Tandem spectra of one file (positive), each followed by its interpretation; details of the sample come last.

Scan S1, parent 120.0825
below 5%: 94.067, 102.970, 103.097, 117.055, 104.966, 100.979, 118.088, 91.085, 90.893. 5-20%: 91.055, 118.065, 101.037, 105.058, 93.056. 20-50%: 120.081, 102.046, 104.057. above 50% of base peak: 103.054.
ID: Small ions: 118.065 C8H8N+, 103.054 C8H7+, 91.055 C7H7+. Commonly read as 91.055 (benzyl or tropylium), though other structures fit. Retention 0.5 min.

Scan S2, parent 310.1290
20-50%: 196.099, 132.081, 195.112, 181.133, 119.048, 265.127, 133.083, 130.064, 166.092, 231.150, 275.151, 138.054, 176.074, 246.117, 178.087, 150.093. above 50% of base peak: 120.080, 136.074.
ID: Ion formula probably C15H20NO6+. A better scan would help confirm this. Some main peaks are unassigned, so the spectrum may be mixed. Retention 0.6 min.

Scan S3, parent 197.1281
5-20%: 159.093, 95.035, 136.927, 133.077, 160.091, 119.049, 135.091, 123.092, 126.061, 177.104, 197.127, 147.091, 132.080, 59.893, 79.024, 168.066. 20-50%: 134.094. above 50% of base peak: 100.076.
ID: C10H17N2O2+; most likely C10H16N2O2 as [M+H]+. No structure assigned. Retention 0.7 min.
Assigned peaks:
100.076 C5H10NO+ loss of C5H7NO
119.049 C8H7O+ loss of C2H10N2O
132.080 C9H10N+ loss of CH7NO2
135.091 C8H11N2+ loss of C2H6O2
147.091 C9H11N2+ loss of CH6O2
197.127 C10H17N2O2+ precursor

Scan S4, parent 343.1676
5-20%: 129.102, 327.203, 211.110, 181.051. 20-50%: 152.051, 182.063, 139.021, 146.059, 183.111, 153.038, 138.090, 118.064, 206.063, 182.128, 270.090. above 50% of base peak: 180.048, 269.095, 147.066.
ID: C16H27N2O4S+; most likely C16H26N2O4S as [M+H]+. No structure assigned. Likely class: Carboxylic acids and derivatives. A better scan would help confirm this. Retention 0.7 min.
Assigned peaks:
118.064 C8H8N+
129.102 C6H13N2O+
138.090 C8H12NO+
139.021 C7H7OS+
146.059 C9H8NO+
152.051 C8H10NS+
180.048 C9H10NOS+
182.063 C9H12NOS+
269.095 C12H17N2O3S+ loss of C4H10O
270.090 C13H18O4S+•

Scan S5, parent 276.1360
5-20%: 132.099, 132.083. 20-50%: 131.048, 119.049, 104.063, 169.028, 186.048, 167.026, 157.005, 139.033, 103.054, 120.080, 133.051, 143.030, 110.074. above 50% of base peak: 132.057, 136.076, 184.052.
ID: Small ions: 136.076 C8H10NO+, 120.080 C8H10N+, 103.054 C8H7+. Commonly read as 136.076 (tyrosine immonium), 120.080 (phenylalanine immonium), though other structures fit. Ranked ion formulas (unconfirmed): C12H23NO4P+, score 0.21. Retention 0.8 min.

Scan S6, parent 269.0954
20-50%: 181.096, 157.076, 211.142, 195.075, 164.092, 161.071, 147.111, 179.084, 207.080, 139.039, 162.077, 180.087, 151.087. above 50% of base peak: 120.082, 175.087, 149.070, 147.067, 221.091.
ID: Precursor loses CH4S to 221.091. Small ions: 139.039 C7H7O3+. Retention 0.8 min.

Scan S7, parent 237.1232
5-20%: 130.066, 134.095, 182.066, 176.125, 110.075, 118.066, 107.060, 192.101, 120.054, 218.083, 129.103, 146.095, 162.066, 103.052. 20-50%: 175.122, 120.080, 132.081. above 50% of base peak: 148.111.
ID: Ion formula probably C12H17N2O3+. Retention 0.9 min.
Assigned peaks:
107.060 C6H7N2+
120.080 C8H10N+
129.103 C6H13N2O+
130.066 C9H8N+
132.081 C9H10N+
146.095 C10H12N+ loss of C2H5NO3
148.111 C10H14N+ loss of C2H3NO3
175.122 C11H15N2+ loss of CH2O3
192.101 C11H14NO2+ loss of CH3NO

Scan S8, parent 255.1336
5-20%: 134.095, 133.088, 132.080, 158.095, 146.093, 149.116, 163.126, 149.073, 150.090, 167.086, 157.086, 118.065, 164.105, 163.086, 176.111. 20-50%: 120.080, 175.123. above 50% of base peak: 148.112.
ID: C12H19N2O4+; most likely C12H18N2O4 as [M+H]+. No structure assigned. Retention 0.9 min.
Ranked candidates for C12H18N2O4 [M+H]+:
30% pyrraline, NC(CCCCn1c(C=O)ccc1CO)C(=O)O
70% not listed
Assigned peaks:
118.065 C8H8N+
120.080 C8H10N+
132.080 C9H10N+
133.088 C9H11N+•
148.112 C10H14N+
157.086 C8H13O3+ loss of C4H6N2O
158.095 C11H12N+ loss of CH7NO4
163.086 C9H11N2O+ loss of C3H8O3
175.123 C11H15N2+ loss of CH4O4

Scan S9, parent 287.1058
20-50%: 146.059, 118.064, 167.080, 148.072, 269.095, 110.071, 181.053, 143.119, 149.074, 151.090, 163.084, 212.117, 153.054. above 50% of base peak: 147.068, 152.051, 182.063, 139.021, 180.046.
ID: Ion formula probably C12H19N2O4S+. Retention 1.0 min.
Assigned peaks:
118.064 C8H8N+
139.021 C7H7OS+
146.059 C9H8NO+
147.068 C9H9NO+•
151.090 C5H15N2OS+
167.080 C8H11N2O2+
180.046 C9H10NOS+
182.063 C9H12NOS+
269.095 C12H17N2O3S+ loss of H2O

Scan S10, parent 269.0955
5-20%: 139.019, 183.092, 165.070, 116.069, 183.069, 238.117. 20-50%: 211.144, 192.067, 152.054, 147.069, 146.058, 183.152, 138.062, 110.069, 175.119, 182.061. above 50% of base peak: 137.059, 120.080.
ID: Ion formula probably C12H17N2O3S+. A better scan would help confirm this. Retention 1.0 min.

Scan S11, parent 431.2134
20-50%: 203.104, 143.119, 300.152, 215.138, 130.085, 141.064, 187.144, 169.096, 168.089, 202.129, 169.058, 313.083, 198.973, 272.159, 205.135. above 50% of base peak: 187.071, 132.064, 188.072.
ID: Ion formula probably C18H31N4O8+. A better scan would help confirm this. Retention 1.0 min.
Assigned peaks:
130.085 C6H12NO2+
132.064 C5H10NO3+
168.089 C8H12N2O2+•
169.096 C8H13N2O2+
187.071 C7H11N2O4+
187.144 C9H19N2O2+
203.104 C11H13N3O+•
215.138 C10H19N2O3+
272.159 C12H22N3O4+

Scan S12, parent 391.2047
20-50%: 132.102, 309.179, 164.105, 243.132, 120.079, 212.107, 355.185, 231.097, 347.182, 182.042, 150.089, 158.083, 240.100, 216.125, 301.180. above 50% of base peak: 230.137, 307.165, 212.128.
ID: Small ions: 132.102 C6H14NO2+. Retention 1.1 min.

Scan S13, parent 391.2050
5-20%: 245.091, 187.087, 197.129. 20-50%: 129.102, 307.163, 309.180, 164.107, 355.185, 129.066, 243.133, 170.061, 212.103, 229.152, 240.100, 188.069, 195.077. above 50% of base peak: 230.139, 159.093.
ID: C17H31N2O8+; most likely C17H30N2O8 as [M+H]+. No structure assigned. A better scan would help confirm this. Retention 1.1 min.
Ranked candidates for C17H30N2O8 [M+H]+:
9% CC(C)CC(NCC(=O)C(O)C(O)C(O)CO)C(=O)N1CCCC1C(=O)O (in silico)
3% CCC(C)C(NCC(=O)C(O)C(O)C(O)CO)C(=O)N1CCCC1C(=O)O (in silico)
88% not listed
Assigned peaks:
129.066 C5H9N2O2+
129.102 C6H13N2O+
164.107 C10H14NO+
187.087 C11H11N2O+
188.069 C11H10NO2+
195.077 C9H11N2O3+
212.103 C11H16O4+•
230.139 C11H20NO4+
240.100 C12H16O5+•
243.133 C11H19N2O4+
307.163 C16H23N2O4+ loss of CH8O4
309.180 C16H25N2O4+ loss of CH6O4
355.185 C17H27N2O6+ loss of 2 H2O

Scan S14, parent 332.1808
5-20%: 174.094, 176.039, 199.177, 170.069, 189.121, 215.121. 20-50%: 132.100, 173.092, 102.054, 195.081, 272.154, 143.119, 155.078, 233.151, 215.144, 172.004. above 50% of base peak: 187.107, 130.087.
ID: Ion formula probably C14H26N3O6+. A better scan would help confirm this. Retention 1.2 min.

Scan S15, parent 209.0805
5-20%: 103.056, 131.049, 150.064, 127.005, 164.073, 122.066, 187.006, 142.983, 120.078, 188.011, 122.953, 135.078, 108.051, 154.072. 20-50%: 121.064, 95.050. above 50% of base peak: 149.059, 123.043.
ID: C11H13O4+; most likely C11H12O4 as [M+H]+. No structure assigned. Retention 1.3 min.
Ranked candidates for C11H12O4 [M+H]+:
7% 5-(3,4-Dihydroxybenzyl)-4,5-dihydrofuran-2(3H)-one, O=C1CCC(Cc2ccc(O)c(O)c2)O1
4% 4-[2-(3,4-dihydroxyphenyl)ethyl]oxetan-2-one, O=C1CC(CCc2ccc(O)c(O)c2)O1
89% not listed
Assigned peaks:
95.050 C6H7O+
121.064 C8H9O+ loss of C3H4O3
123.043 C7H7O2+ loss of C4H6O2
131.049 C9H7O+ loss of C2H6O3
149.059 C9H9O2+ loss of C2H4O2

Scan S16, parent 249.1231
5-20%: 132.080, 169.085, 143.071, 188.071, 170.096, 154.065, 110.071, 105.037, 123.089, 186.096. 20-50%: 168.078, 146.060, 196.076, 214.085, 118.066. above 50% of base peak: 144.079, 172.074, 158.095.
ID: C13H17N2O3+; most likely C13H16N2O3 as [M+H]+. No structure assigned. Retention 1.4 min.
Ranked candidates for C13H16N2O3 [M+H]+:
25% 2-amino-3-[2-(2-hydroxyethyl)-1H-indol-3-yl]propanoic acid, NC(Cc1c(CCO)[nH]c2ccccc12)C(=O)O
6% NC(CC12COCC1Nc1ccccc12)C(=O)O
4% NC(CC12CCOC1Nc1ccccc12)C(=O)O
4% NC(CC12OCCC1Nc1ccccc12)C(=O)O
61% not listed
Assigned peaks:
118.066 C8H8N+
132.080 C9H10N+
146.060 C9H8NO+
154.065 C11H8N+ loss of C2H9NO3
158.095 C11H12N+ loss of C2H5NO3
168.078 C9H12O3+•
169.085 C9H13O3+ loss of C4H4N2
170.096 C12H12N+ loss of CH5NO3
172.074 C11H10NO+ loss of C2H7NO2
188.071 C11H10NO2+ loss of C2H7NO
196.076 C13H10NO+ loss of 2 H2O + NH3
214.085 C13H12NO2+ loss of H2O + NH3

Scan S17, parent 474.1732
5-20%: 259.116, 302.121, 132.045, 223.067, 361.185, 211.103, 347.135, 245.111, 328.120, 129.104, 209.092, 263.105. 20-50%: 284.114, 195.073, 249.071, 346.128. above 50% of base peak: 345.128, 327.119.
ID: C20H24N7O7+; most likely C20H23N7O7 as [M+H]+. No structure assigned. Retention 1.4 min.
Ranked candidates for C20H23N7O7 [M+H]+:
38% Folinic acid, Nc1nc(=O)c2c([nH]1)NCC(CNc1ccc(C(=O)NC(CCC(=O)O)C(=O)O)cc1)N2C=O
20% 10-Formyltetrahydrofolate, Nc1nc2c(c(=O)[nH]1)NC(CN(C=O)c1ccc(C(=O)NC(CCC(=O)O)C(=O)O)cc1)CN2
8% CN1C(=O)c2nc(N)nc(=O)n2CC1CNc1ccc(C(=O)NC(CCC(=O)O)C(=O)O)cc1
34% not listed
Assigned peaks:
132.045 C8H6NO+
209.092 C10H13N2O3+
211.103 C5H15N4O5+
223.067 C5H11N4O6+
259.116 C12H19O6+
345.128 C15H17N6O4+

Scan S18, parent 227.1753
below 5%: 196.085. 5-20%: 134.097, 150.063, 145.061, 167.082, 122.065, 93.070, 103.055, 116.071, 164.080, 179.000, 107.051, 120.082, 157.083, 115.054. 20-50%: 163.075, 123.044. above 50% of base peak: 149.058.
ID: Small ions: 116.071 C5H10NO2+, 93.070 C7H9+. Retention 1.4 min.

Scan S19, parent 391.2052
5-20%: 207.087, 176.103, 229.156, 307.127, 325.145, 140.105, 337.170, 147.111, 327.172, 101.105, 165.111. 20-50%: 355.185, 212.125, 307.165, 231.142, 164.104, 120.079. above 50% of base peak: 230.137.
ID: C17H31N2O8+; most likely C17H30N2O8 as [M+H]+. No structure assigned. Likely class: Carboxylic acids and derivatives. A better scan would help confirm this. Retention 1.7 min.
Ranked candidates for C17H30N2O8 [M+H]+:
14% CC(C)CC(NCC(=O)C(O)C(O)C(O)CO)C(=O)N1CCCC1C(=O)O (in silico)
86% not listed
Assigned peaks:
120.079 C8H10N+
165.111 C7H17O4+
207.087 C11H13NO3+•
230.137 C11H20NO4+
307.127 C15H19N2O5+ loss of C2H12O3
307.165 C16H23N2O4+ loss of CH8O4
355.185 C17H27N2O6+ loss of 2 H2O

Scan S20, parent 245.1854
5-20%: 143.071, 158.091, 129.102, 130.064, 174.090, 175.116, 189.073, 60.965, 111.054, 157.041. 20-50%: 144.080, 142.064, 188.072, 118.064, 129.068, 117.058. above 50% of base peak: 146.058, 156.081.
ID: Small ions: 129.102 C6H13N2O+. Retention 1.7 min.

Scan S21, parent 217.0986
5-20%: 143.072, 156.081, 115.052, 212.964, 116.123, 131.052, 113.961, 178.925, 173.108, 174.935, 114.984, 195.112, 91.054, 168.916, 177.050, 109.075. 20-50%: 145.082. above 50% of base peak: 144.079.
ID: Small ions: 156.081 C11H10N+, 91.054 C7H7+. Retention 1.8 min.

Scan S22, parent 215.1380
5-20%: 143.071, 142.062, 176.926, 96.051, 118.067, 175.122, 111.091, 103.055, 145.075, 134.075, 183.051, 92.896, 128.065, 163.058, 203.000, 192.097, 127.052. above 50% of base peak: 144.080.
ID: Ion formula probably C10H19N2O3+. A better scan would help confirm this. Retention 2.0 min.
Assigned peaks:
103.055 C8H7+
111.091 C6H11N2+
143.071 C10H9N+•
144.080 C10H10N+ loss of H9NO3
145.075 C9H9N2+ loss of CH10O3

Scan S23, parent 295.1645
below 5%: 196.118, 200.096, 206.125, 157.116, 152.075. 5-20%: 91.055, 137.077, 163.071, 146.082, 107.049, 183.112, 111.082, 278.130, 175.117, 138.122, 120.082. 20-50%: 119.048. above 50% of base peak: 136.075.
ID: [M+H]+ of C15H22N2O4; a weak lead is H-Tyr-Leu-OH, CC(C)CC(NC(=O)C(N)Cc1ccc(O)cc1)C(=O)O or something close to it. Retention 2.2 min.
Assigned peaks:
107.049 C7H7O+
119.048 C8H7O+
136.075 C8H10NO+
163.071 C5H11N2O4+
183.112 C9H15N2O2+

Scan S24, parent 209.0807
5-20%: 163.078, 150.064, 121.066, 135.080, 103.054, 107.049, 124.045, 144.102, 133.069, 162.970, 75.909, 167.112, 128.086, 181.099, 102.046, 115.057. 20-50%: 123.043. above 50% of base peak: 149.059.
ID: C11H13O4+; most likely C11H12O4 as [M+H]+. No structure assigned. Retention 2.5 min.
Ranked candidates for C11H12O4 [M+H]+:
13% 5-(3,4-Dihydroxybenzyl)-4,5-dihydrofuran-2(3H)-one, O=C1CCC(Cc2ccc(O)c(O)c2)O1
87% not listed
Assigned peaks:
103.054 C8H7+
107.049 C7H7O+
123.043 C7H7O2+ loss of C4H6O2
135.080 C9H11O+ loss of C2H2O3
149.059 C9H9O2+ loss of C2H4O2

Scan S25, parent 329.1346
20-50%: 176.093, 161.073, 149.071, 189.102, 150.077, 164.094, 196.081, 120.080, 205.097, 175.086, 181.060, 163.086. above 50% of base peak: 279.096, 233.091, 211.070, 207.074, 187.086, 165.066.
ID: Likely calcium adduct ion: CaC10H27NO8+. Retention 2.6 min.

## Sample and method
Listed for the study as a whole: Homo sapiens, Rattus norvegicus
Instrument: maXis
Preparation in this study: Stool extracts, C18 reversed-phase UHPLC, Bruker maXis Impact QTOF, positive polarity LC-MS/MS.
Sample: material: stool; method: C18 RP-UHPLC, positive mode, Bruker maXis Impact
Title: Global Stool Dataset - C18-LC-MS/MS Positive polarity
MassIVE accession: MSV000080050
